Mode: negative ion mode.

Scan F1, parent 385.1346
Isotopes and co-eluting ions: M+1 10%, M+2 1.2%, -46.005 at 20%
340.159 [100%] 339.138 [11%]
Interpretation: Ion formula probably C14H25O12-. This ion alone may not settle the call. Much of the strong signal is not assigned to this ion. RT 25.0 min. Energy setting: 35.

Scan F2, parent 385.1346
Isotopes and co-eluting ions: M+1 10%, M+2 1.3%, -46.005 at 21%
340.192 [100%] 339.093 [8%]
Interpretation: Ion formula probably C14H25O12-. This ion alone may not settle the call. Much of the strong signal is not assigned to this ion. RT 25.0 min. Energy setting: 35.

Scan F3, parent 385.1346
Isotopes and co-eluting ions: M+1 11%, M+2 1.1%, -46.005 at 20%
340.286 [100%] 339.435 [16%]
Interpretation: Ion formula probably C14H25O12-. This ion alone may not settle the call. Much of the strong signal is not assigned to this ion. RT 25.1 min. Energy setting: 35.

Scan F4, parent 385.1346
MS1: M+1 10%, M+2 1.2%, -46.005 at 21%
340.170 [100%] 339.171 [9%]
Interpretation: Composition C14H25O12-; not identified further. This ion alone may not settle the call. Much of the strong signal is not assigned to this ion. RT 25.1 min. Energy setting: 35.

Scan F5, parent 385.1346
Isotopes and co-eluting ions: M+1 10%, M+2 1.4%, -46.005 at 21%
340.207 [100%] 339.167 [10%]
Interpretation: Ion formula probably C14H25O12-. This ion alone may not settle the call. Much of the strong signal is not assigned to this ion. RT 25.1 min. Energy setting: 35.

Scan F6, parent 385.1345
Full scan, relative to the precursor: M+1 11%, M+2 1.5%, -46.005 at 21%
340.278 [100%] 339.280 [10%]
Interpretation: Ion formula probably C14H25O12-. This ion alone may not settle the call. Much of the strong signal is not assigned to this ion. RT 25.2 min. Energy setting: 35.

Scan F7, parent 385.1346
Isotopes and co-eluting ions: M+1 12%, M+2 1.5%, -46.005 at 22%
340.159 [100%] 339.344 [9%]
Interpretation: Composition C14H25O12-; not identified further. This ion alone may not settle the call. Much of the strong signal is not assigned to this ion. RT 25.2 min. Energy setting: 35.

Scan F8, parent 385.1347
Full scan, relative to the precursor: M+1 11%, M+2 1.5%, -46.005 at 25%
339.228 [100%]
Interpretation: Composition C14H25O12-; not identified further. This ion alone may not settle the call. Much of the strong signal is not assigned to this ion. RT 25.4 min. Energy setting: 35.

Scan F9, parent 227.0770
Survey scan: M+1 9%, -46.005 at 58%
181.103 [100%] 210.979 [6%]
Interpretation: Composition C7H15O8-; not identified further. This ion alone may not settle the call. Much of the strong signal is not assigned to this ion. RT 25.7 min. Energy setting: 35.

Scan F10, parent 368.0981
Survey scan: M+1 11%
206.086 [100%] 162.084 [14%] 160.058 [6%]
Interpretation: Ion formula probably C16H18NO9-. A better scan would help confirm this. RT 25.9 min. Energy setting: 35.

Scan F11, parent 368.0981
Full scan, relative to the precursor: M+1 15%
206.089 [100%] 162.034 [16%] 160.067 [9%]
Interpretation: Ion formula probably C16H18NO9-. A better scan would help confirm this. RT 25.9 min. Energy setting: 35.

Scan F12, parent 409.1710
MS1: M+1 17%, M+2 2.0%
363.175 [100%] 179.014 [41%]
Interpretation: Composition C17H29O11-; not identified further. A better scan would help confirm this. Much of the strong signal is not assigned to this ion. RT 26.4 min. Energy setting: 35.

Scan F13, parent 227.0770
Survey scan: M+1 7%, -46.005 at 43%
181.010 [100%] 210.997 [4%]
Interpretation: Composition C7H15O8-; not identified further. A better scan would help confirm this. Much of the strong signal is not assigned to this ion. RT 26.6 min. Energy setting: 35.

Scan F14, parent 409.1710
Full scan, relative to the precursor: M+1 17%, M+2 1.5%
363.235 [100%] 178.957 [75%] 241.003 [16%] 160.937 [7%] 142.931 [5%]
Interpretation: Ion formula probably C17H29O11-. This ion alone may not settle the call. Much of the strong signal is not assigned to this ion. RT 26.9 min. Energy setting: 35.

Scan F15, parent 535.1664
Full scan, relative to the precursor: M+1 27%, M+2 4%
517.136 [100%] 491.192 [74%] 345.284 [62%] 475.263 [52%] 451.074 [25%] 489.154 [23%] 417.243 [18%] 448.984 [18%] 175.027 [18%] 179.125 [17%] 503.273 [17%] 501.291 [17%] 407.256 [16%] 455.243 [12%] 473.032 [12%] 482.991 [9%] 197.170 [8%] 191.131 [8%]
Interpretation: Ion formula probably C22H31O15-. Much of the strong signal is not assigned to this ion. RT 27.0 min. Energy setting: 35.

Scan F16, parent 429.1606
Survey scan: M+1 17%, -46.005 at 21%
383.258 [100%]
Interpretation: Ion formula probably C16H29O13-. A better scan would help confirm this. Much of the strong signal is not assigned to this ion. RT 27.0 min. Energy setting: 35.

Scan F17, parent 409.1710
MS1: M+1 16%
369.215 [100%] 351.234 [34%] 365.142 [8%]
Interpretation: Composition C17H29O11-; not identified further. A better scan would help confirm this. Much of the strong signal is not assigned to this ion. RT 27.3 min. Energy setting: 35.

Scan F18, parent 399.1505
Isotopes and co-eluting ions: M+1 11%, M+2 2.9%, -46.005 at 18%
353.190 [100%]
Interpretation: Ion formula probably C15H27O12-. A better scan would help confirm this. Much of the strong signal is not assigned to this ion. RT 27.4 min. Energy setting: 35.

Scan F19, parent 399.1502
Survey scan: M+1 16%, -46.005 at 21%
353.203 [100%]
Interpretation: Ion formula probably C15H27O12-. A better scan would help confirm this. Much of the strong signal is not assigned to this ion. RT 27.5 min. Energy setting: 35.

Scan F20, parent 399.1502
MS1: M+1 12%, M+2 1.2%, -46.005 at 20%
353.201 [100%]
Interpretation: Ion formula probably C15H27O12-. A better scan would help confirm this. Much of the strong signal is not assigned to this ion. RT 27.5 min. Energy setting: 35.

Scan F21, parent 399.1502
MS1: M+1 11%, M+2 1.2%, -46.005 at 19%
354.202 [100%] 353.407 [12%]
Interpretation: Ion formula probably C15H27O12-. This ion alone may not settle the call. Much of the strong signal is not assigned to this ion. RT 27.7 min. Energy setting: 35.

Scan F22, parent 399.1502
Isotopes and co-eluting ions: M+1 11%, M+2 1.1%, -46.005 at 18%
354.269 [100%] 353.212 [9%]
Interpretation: Ion formula probably C15H27O12-. A better scan would help confirm this. Much of the strong signal is not assigned to this ion. RT 28.0 min. Energy setting: 35.

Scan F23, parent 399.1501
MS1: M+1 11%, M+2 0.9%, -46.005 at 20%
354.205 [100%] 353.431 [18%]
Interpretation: Ion formula probably C15H27O12-. A better scan would help confirm this. Much of the strong signal is not assigned to this ion. RT 28.1 min. Energy setting: 35.

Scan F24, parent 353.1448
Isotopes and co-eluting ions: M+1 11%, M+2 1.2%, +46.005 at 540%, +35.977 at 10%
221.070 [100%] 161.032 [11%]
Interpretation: Ion formula probably C14H25O10-. This ion alone may not settle the call. Much of the strong signal is not assigned to this ion. RT 28.1 min. Energy setting: 35.

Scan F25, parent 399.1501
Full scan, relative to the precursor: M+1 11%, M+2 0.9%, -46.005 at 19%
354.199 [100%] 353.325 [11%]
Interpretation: Ion formula probably C15H27O12-. A better scan would help confirm this. Much of the strong signal is not assigned to this ion. RT 28.1 min. Energy setting: 35.

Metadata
Listed for the study as a whole: Petroselinum crispum, blank sample
Acquired on: LTQ-FT (Thermo Fisher Scientific)
Run details: treatment: cultivation shelf grown; organism: Petroselinum crispum; cultivar: Paramount; tissue: root
Dataset: LC-MS analysis of parsley
